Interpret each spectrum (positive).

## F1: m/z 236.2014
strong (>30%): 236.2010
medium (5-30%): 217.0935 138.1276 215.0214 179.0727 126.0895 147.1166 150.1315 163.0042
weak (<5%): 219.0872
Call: Tentative composition C15H26NO+. A better scan would help confirm this. Retention 2.6 min.

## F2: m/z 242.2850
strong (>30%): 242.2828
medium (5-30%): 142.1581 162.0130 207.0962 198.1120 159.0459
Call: The ion is C16H36N+. Retention 3.6 min.

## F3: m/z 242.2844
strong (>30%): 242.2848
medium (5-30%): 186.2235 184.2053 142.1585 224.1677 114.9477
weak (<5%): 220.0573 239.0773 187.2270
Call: The ion is C16H36N+. Retention 3.9 min.

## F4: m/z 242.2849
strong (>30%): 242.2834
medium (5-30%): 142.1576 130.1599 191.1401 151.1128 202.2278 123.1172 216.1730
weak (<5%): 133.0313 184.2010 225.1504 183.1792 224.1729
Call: Tentative composition C16H36N+. A better scan would help confirm this. Retention 4.0 min.

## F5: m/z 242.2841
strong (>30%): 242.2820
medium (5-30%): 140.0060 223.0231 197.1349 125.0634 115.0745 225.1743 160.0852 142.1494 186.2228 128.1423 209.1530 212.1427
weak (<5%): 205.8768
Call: The ion is C16H36N+. Retention 4.0 min.

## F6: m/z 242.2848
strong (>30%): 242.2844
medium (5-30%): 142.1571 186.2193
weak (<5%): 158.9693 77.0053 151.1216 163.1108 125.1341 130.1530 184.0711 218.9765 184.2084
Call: Tentative composition C16H36N+. A better scan would help confirm this. Retention 4.1 min.

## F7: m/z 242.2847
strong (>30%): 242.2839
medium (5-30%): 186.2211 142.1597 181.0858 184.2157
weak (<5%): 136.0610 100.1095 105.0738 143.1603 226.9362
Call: The ion is C16H36N+. Retention 4.2 min.

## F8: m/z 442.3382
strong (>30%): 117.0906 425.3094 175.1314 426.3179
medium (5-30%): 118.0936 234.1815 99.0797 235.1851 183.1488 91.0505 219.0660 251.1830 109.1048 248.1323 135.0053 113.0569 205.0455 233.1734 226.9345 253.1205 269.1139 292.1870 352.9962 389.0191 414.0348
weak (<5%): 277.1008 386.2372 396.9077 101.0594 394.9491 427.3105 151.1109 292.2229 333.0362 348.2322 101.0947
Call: [M+NH4]+ of C21H44O8; a weak lead is PPG (7), CC(O)COC(C)COC(C)COC(C)COC(C)COC(C)COC(C)CO or something close to it. (p = 0.55). Retention 4.2 min.
Fragment ions: 99.0797 = C6H11O+ | 101.0594 = C5H9O2+ | 117.0906 = C6H13O2+ | 151.1109 = C10H15O+ | 175.1314 = C9H19O3+ | 233.1734 = C12H25O4+ | 425.3094 = C21H45O8+ loss of NH3
Chance of each structure for C21H44O8 [M+NH4]+: PPG (7), CC(O)COC(C)COC(C)COC(C)COC(C)COC(C)COC(C)CO 0.22 | OCCCOCCCOCCCOCCCOCCCOCCCOCCCO 0.10 | CC(O)COCC(C)OCC(C)OCC(C)OCC(C)OCC(C)OCC(C)O 0.05 | something else 0.63

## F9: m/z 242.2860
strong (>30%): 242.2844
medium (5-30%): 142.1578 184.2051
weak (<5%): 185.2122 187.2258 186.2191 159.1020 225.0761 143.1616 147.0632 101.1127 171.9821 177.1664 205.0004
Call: [M]+ of C16H36N; best candidate, uncertain: Tetrabutylammonium, CCCC[N+](CCCC)(CCCC)CCCC. A better scan would help confirm this. (p = 0.62). Retention 4.4 min.
Fragment ions: 142.1578 = C9H20N+ | 184.2051 = C12H26N+ loss of C4H10 | 242.2844 = C16H36N+ (precursor)
Chance of each structure for C16H36N [M]+: Tetrabutylammonium, CCCC[N+](CCCC)(CCCC)CCCC 0.62 | something else 0.38

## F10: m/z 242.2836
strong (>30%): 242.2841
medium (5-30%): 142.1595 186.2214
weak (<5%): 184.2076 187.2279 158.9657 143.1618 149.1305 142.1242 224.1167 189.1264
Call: Likely Tetrabutylammonium, CCCC[N+](CCCC)(CCCC)CCCC (C16H36N, [M]+). A better scan would help confirm this. (p = 0.80). Retention 4.4 min.
Fragment ions: 142.1595 = C9H20N+ | 186.2214 = C12H28N+ loss of C4H8 | 242.2841 = C16H36N+ (precursor)
Chance of each structure for C16H36N [M]+: Tetrabutylammonium, CCCC[N+](CCCC)(CCCC)CCCC 0.80 | something else 0.20

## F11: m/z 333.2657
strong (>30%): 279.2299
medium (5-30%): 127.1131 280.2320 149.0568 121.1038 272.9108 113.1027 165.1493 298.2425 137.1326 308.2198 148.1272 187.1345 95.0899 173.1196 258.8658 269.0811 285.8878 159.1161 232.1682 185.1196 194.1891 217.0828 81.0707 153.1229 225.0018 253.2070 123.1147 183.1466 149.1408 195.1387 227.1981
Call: Tentative composition C18H37O5+. A better scan would help confirm this. Retention 4.4 min.

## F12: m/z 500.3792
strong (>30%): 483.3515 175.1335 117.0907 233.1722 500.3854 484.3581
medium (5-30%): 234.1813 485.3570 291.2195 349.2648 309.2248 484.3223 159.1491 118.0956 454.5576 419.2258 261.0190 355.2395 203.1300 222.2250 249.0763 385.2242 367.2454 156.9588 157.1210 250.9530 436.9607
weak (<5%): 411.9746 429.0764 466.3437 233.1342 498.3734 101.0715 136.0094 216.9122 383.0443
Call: [M+NH4]+ of C24H50O9; probably PPG (8), CC(O)COC(C)COC(C)COC(C)COC(C)COC(C)COC(C)COC(C)CO or a near isomer. (p = 0.89). Retention 4.5 min.
Fragment ions: 117.0907 = C6H13O2+ | 157.1210 = C9H17O2+ | 175.1335 = C9H19O3+ | 309.2248 = C15H33O6+ | 483.3515 = C24H51O9+ loss of NH3
Chance of each structure for C24H50O9 [M+NH4]+: PPG (8), CC(O)COC(C)COC(C)COC(C)COC(C)COC(C)COC(C)COC(C)CO 0.44 | CC(O)COC(C)COC(C)COC(C)COCC(C)OCC(C)OCC(C)OCC(C)O 0.08 | OCCCOCCCOCCCOCCCOCCCOCCCOCCCOCCCO 0.04 | something else 0.44

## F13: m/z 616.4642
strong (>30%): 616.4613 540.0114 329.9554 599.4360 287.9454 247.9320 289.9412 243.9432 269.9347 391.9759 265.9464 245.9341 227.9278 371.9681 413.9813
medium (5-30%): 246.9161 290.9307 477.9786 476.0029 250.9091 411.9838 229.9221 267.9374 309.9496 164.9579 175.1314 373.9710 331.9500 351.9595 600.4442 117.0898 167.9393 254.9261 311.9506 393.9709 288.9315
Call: Tentative composition C30H66NO11+. A better scan would help confirm this. Much of the strong signal is not assigned to this ion. Retention 4.8 min.

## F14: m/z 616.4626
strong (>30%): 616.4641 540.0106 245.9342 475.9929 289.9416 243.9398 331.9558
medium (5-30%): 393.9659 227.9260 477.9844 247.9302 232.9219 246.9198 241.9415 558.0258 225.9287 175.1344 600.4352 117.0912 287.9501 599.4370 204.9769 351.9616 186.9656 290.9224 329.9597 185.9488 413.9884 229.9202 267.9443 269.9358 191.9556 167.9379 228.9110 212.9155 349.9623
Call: Tentative composition C30H66NO11+. A better scan would help confirm this. Much of the strong signal is not assigned to this ion. Retention 4.8 min.

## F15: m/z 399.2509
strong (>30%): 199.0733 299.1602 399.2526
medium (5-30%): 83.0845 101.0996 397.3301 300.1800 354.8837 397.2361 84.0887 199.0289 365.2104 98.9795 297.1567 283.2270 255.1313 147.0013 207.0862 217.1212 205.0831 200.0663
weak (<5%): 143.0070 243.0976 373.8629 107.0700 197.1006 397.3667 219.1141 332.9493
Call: Likely Tri(butoxyethyl)phosphate, CCCCOCCOP(=O)(OCCOCCCC)OCCOCCCC (C18H39O7P, [M+H]+). (p = 0.85). Retention 5.2 min.
Fragment ions: 83.0845 = C6H11+ | 107.0700 = C4H11O3+ | 199.0733 = C6H16O5P+ | 217.1212 = C14H17O2+ | 219.1141 = C10H20O3P+ | 243.0976 = C8H20O6P+ | 283.2270 = C17H31O3+ | 299.1602 = C12H28O6P+ (*OP(=O)(OCCOCCCC)OCCOCCCC) | 365.2104 = C17H34O6P+ loss of CH6O | 399.2526 = C18H40O7P+ (precursor)
Chance of each structure for C18H39O7P [M+H]+: Tri(butoxyethyl)phosphate, CCCCOCCOP(=O)(OCCOCCCC)OCCOCCCC 0.85 | tris[2-(2-methylpropoxy)ethyl] phosphate, CC(C)COCCOP(=O)(OCCOCC(C)C)OCCOCC(C)C 0.03 | something else 0.12

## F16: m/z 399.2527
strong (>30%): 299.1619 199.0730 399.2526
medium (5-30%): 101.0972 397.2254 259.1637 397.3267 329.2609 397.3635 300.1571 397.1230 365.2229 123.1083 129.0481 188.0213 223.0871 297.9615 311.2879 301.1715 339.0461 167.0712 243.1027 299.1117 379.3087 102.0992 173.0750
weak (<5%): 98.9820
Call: [M+H]+ of C18H39O7P; best candidate, uncertain: Tri(butoxyethyl)phosphate, CCCCOCCOP(=O)(OCCOCCCC)OCCOCCCC. (p = 0.58). Retention 5.2 min.
Fragment ions: 199.0730 = C6H16O5P+ | 299.1619 = C12H28O6P+ | 399.2526 = C18H40O7P+ (precursor)
Chance of each structure for C18H39O7P [M+H]+: Tri(butoxyethyl)phosphate, CCCCOCCOP(=O)(OCCOCCCC)OCCOCCCC 0.63 | tris[1-(2-methylpropoxy)ethyl] phosphate, CC(C)COC(C)OP(=O)(OC(C)OCC(C)C)OC(C)OCC(C)C 0.05 | something else 0.32

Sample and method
MS platform: maXis
Study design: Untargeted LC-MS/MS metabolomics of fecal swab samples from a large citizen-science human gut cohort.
Run type: blank
Study: AmericanGut3K dataset
Keywords: Fecal
Accession: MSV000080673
